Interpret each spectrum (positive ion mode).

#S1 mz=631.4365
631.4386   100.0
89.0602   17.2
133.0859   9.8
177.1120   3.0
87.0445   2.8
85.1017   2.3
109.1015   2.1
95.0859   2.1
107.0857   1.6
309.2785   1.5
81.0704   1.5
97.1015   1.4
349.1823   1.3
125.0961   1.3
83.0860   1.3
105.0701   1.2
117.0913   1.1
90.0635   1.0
Tentative composition C32H64NaO10+. Another ion of the same compound would help confirm this. tR 5.5 min.
Annotated peaks: 81.0704 = C6H9+; 83.0860 = C6H11+; 85.1017 = C6H13+; 87.0445 = C4H7O2+; 89.0602 = C4H9O2+; 95.0859 = C7H11+; 97.1015 = C7H13+; 105.0701 = C8H9+; 107.0857 = C8H11+; 109.1015 = C8H13+; 117.0913 = C6H13O2+; 125.0961 = C8H13O+; 177.1120 = C8H17O4+; 309.2785 = C20H37O2+; 349.1823 = C14H30NaO8+; 631.4386 = C32H64NaO10+ precursor

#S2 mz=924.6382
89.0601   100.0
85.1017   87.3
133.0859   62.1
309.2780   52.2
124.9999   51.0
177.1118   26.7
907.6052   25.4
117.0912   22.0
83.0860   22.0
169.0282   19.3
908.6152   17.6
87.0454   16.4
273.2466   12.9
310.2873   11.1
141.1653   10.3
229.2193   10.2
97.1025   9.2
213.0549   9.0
C44H95NO16P+; most likely C44H91O16P as [M+NH4]+. No structure assigned. tR 7.2 min.
Annotated peaks: 83.0860 = C6H11+; 85.1017 = C6H13+; 89.0601 = C4H9O2+; 117.0912 = C6H13O2+; 124.9999 = C2H6O4P+; 177.1118 = C8H17O4+; 213.0549 = C13H9O3+; 309.2780 = C20H37O2+
Possible structures for C44H91O16P [M+NH4]+ (probability): CCCCCCCCCCOCCOCCOCCOCCOCCOCCOP(=O)(O)OCCOCCOCCOCCOCCOCCOCCCCCCCCCC: 0.20; CCCCCCCCCCOCCOCCOCCOCCOCCOCCOCCOCCOCCOCCOCCOCCOP(=O)(O)OCCCCCCCCCC (in silico): 0.03; something else: 0.77

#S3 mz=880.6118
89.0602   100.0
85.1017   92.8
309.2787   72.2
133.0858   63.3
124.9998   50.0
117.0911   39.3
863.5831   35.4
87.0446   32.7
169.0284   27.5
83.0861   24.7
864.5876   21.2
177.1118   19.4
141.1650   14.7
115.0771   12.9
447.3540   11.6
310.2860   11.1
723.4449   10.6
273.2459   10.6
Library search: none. No confident formula. Small ions: 117.0911 C6H13O2+, 89.0602 C4H9O2+, 87.0446 C4H7O2+, 85.1017 C6H13+, 83.0861 C6H11+. Often a marker: 89.0602 (polyethylene glycol unit); isomers are possible. tR 7.0 min.

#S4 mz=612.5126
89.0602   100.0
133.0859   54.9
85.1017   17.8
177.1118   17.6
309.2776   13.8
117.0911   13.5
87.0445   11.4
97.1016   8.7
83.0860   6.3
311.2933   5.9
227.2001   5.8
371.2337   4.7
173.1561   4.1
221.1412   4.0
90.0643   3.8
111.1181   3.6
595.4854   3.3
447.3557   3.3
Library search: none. No confident formula. Small ions: 117.0911 C6H13O2+, 97.1016 C7H13+, 89.0602 C4H9O2+, 87.0445 C4H7O2+, 85.1017 C6H13+, 83.0860 C6H11+. Often a marker: 89.0602 (polyethylene glycol unit); isomers are possible. tR 6.6 min.

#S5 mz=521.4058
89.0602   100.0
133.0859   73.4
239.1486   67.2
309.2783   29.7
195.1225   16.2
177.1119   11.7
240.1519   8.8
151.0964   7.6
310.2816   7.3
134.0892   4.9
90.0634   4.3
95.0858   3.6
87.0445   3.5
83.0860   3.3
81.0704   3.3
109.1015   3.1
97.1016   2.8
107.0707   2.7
Tentative composition C28H57O8+. Another ion of the same compound would help confirm this. tR 5.5 min.
Annotated peaks: 151.0964 = C6H15O4+; 195.1225 = C8H19O5+; 239.1486 = C10H23O6+

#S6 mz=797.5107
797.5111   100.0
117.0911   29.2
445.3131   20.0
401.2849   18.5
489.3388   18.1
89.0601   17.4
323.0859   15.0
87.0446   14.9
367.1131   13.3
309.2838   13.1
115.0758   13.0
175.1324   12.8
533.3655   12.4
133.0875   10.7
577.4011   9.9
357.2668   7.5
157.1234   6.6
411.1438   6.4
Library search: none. No confident formula. Small ions: 117.0911 C6H13O2+, 115.0758 C6H11O2+, 89.0601 C4H9O2+, 87.0446 C4H7O2+. Often a marker: 89.0601 (polyethylene glycol unit); isomers are possible. tR 7.4 min.

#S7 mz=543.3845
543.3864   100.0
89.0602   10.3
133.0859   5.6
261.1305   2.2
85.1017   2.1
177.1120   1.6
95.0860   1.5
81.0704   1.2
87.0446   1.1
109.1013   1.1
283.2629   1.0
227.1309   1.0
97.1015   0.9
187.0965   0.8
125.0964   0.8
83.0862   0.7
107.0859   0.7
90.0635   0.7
C28H56NaO8+; most likely C28H56O8 as [M+Na]+. No structure assigned. Another ion of the same compound would help confirm this. tR 5.5 min.
Annotated peaks: 81.0704 = C6H9+; 83.0862 = C6H11+; 85.1017 = C6H13+; 87.0446 = C4H7O2+; 95.0860 = C7H11+; 97.1015 = C7H13+; 107.0859 = C8H11+; 109.1013 = C8H13+; 125.0964 = C8H13O+; 187.0965 = C9H15O4+; 261.1305 = C10H22NaO6+; 283.2629 = C18H35O2+; 543.3864 = C28H56NaO8+ precursor

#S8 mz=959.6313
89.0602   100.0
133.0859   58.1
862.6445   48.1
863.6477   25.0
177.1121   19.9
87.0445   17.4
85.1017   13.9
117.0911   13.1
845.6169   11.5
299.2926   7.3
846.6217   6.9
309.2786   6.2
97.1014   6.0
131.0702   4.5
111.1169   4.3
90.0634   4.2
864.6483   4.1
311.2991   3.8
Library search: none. No confident formula. Small ions: 117.0911 C6H13O2+, 97.1014 C7H13+, 89.0602 C4H9O2+, 87.0445 C4H7O2+, 85.1017 C6H13+. Often a marker: 89.0602 (polyethylene glycol unit); isomers are possible. tR 6.4 min.

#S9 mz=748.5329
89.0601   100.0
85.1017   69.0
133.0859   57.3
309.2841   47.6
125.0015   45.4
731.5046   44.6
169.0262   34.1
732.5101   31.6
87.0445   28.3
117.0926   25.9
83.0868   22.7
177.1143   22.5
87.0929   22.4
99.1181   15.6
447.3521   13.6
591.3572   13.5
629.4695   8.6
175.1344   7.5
Tentative composition C36H79NO12P+. tR 7.4 min.
Annotated peaks: 85.1017 = C6H13+; 87.0445 = C4H7O2+; 89.0601 = C4H9O2+; 169.0262 = C4H10O5P+; 177.1143 = C11H15NO+•; 731.5046 = C36H76O12P+ (NH3 lost)

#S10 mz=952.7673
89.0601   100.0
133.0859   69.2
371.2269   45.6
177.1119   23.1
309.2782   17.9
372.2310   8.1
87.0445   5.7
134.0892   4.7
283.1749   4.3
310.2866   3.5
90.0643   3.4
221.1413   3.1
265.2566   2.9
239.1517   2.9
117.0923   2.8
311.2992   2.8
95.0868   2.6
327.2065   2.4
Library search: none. No confident formula. Small ions: 89.0601 C4H9O2+, 87.0445 C4H7O2+. Often a marker: 89.0601 (polyethylene glycol unit); isomers are possible. tR 7.2 min.

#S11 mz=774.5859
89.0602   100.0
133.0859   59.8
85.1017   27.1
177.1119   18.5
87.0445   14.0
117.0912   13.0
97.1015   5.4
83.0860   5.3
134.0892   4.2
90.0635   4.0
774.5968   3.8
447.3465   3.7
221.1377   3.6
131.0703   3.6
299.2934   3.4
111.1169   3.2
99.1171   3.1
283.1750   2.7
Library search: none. No confident formula. Small ions: 117.0912 C6H13O2+, 97.1015 C7H13+, 89.0602 C4H9O2+, 87.0445 C4H7O2+, 85.1017 C6H13+, 83.0860 C6H11+. Often a marker: 89.0602 (polyethylene glycol unit); isomers are possible. tR 5.8 min.

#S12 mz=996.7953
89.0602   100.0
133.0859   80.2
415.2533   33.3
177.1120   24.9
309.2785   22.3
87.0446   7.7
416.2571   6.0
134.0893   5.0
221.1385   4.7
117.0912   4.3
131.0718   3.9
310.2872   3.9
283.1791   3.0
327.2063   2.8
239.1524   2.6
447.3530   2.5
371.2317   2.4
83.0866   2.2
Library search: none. No confident formula. Small ions: 89.0602 C4H9O2+, 87.0446 C4H7O2+. Often a marker: 89.0602 (polyethylene glycol unit); isomers are possible. tR 7.2 min.

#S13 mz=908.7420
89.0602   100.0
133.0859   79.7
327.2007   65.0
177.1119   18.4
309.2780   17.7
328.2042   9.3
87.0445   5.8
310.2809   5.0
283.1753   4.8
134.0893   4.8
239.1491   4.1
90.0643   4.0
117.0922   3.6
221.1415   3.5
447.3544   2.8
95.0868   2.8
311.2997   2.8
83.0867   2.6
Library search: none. No confident formula. Small ions: 89.0602 C4H9O2+, 87.0445 C4H7O2+. Often a marker: 89.0602 (polyethylene glycol unit); isomers are possible. tR 7.2 min.

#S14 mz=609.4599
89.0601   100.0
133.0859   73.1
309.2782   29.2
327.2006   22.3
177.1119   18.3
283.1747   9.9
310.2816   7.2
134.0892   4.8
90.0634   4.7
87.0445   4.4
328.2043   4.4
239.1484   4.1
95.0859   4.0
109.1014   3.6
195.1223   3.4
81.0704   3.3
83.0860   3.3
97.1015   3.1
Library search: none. No confident formula. Small ions: 89.0601 C4H9O2+. Often a marker: 89.0601 (polyethylene glycol unit); isomers are possible. tR 5.4 min.

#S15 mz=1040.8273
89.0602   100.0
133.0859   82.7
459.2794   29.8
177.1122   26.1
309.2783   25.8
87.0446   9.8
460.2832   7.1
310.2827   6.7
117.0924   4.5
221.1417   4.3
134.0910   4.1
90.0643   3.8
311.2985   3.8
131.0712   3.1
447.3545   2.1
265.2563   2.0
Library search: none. No confident formula. Small ions: 89.0602 C4H9O2+, 87.0446 C4H7O2+. Often a marker: 89.0602 (polyethylene glycol unit); isomers are possible. tR 7.2 min.

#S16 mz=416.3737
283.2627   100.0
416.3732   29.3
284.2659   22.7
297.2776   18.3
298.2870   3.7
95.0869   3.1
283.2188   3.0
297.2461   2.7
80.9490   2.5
Tentative composition C24H50NO4+. tR 7.4 min.
Annotated peaks: 283.2627 = C18H35O2+ (C6H15NO2 lost); 416.3732 = C24H50NO4+ precursor

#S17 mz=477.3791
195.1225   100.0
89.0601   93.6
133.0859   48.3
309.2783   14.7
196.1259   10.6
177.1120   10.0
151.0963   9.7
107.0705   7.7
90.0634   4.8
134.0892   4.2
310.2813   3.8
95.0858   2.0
Tentative composition C26H53O7+. Another ion of the same compound would help confirm this. tR 5.5 min.
Annotated peaks: 107.0705 = C4H11O3+; 151.0963 = C6H15O4+; 195.1225 = C8H19O5+

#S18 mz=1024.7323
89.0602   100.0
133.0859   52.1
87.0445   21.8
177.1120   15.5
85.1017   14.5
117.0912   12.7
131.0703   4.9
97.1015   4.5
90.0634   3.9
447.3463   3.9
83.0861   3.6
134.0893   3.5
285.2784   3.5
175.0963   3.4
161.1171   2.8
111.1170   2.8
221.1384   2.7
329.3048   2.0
Tentatively CCCCCCCCCCCCCCOCCOCCOCCOCCOCCOCCOCCOCCOCCOCCOCCOCCOCCOCCOCCOCCOCCOCCO or a related isomer (C50H102O19, [M+NH4]+). tR 5.7 min.
Annotated peaks: 85.1017 = C6H13+; 87.0445 = C4H7O2+; 89.0602 = C4H9O2+; 97.1015 = C7H13+; 117.0912 = C6H13O2+; 131.0703 = C6H11O3+; 177.1120 = C8H17O4+
Possible structures for C50H102O19 [M+NH4]+ (probability): CCCCCCCCCCCCCCOCCOCCOCCOCCOCCOCCOCCOCCOCCOCCOCCOCCOCCOCCOCCOCCOCCOCCO: 0.33; something else: 0.67

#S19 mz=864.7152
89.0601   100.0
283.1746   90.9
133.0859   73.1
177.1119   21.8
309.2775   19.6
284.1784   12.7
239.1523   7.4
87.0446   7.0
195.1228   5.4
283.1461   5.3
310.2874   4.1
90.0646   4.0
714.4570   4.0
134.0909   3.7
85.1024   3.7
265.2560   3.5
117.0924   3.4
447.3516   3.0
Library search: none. No confident formula. Small ions: 89.0601 C4H9O2+, 87.0446 C4H7O2+. Often a marker: 89.0601 (polyethylene glycol unit); isomers are possible. tR 7.3 min.

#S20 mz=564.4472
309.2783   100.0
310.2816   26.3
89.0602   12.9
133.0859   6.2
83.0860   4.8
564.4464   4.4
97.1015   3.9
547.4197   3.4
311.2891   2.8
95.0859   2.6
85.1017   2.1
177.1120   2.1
Tentatively CCCCCCCCC=CCCCCCCCC(=O)OCCOCCOCCOCCOCCOCCO or a related isomer (C30H58O8, [M+NH4]+). Class: Fatty Acyls. tR 6.0 min.
Annotated peaks: 83.0860 = C6H11+; 309.2783 = C20H37O2+; 564.4464 = C30H62NO8+ precursor
Possible structures for C30H58O8 [M+NH4]+ (probability): CCCCCCCCC=CCCCCCCCC(=O)OCCOCCOCCOCCOCCOCCO: 0.67; something else: 0.33

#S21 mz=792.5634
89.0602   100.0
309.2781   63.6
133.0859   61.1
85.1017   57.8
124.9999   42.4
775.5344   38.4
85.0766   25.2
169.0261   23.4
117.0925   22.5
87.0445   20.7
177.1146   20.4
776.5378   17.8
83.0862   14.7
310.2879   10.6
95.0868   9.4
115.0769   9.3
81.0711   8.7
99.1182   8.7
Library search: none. No confident formula. Small ions: 89.0602 C4H9O2+, 87.0445 C4H7O2+, 85.1017 C6H13+, 85.0766 C4H9N2+, 83.0862 C6H11+. Often a marker: 89.0602 (polyethylene glycol unit); isomers are possible. tR 7.2 min.

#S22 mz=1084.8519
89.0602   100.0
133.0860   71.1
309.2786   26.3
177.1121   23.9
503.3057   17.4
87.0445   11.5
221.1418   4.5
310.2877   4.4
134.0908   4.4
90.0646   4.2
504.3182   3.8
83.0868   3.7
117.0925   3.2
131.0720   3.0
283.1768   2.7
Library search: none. No confident formula. Small ions: 89.0602 C4H9O2+, 87.0445 C4H7O2+. Often a marker: 89.0602 (polyethylene glycol unit); isomers are possible. tR 7.2 min.

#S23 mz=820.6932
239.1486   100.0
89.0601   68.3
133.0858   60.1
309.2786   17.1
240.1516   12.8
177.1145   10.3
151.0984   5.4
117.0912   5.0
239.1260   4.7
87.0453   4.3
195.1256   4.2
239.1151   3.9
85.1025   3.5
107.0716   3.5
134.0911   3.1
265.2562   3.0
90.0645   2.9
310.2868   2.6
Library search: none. No confident formula. Small ions: 89.0601 C4H9O2+. Often a marker: 89.0601 (polyethylene glycol unit); isomers are possible. tR 7.3 min.

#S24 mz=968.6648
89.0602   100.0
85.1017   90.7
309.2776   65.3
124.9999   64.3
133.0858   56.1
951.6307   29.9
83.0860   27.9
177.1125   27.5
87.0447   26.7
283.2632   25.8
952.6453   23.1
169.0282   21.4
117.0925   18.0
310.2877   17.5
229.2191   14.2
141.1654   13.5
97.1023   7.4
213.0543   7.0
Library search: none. No confident formula. Small ions: 89.0602 C4H9O2+, 87.0447 C4H7O2+, 85.1017 C6H13+, 83.0860 C6H11+. Often a marker: 89.0602 (polyethylene glycol unit); isomers are possible. tR 7.1 min.

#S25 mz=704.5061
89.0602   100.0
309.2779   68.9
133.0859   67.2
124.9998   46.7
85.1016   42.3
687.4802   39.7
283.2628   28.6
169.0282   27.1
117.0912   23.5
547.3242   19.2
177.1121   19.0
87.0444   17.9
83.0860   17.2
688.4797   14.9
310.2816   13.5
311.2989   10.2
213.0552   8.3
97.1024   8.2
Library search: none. Ranked ion formulas (unconfirmed): C39H71NNaO8+ 0.47. Precursor loses NH3 to 687.4802. Small ions: 117.0912 C6H13O2+, 89.0602 C4H9O2+, 87.0444 C4H7O2+, 85.1016 C6H13+, 83.0860 C6H11+. Often a marker: 89.0602 (polyethylene glycol unit); isomers are possible. tR 6.8 min.

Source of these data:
Listed for the study as a whole: Homo sapiens, environmental samples
Instrument: Orbitrap (Q-Exactive)
Preparation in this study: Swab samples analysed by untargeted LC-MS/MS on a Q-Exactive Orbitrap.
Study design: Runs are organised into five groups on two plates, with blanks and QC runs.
Material: swab
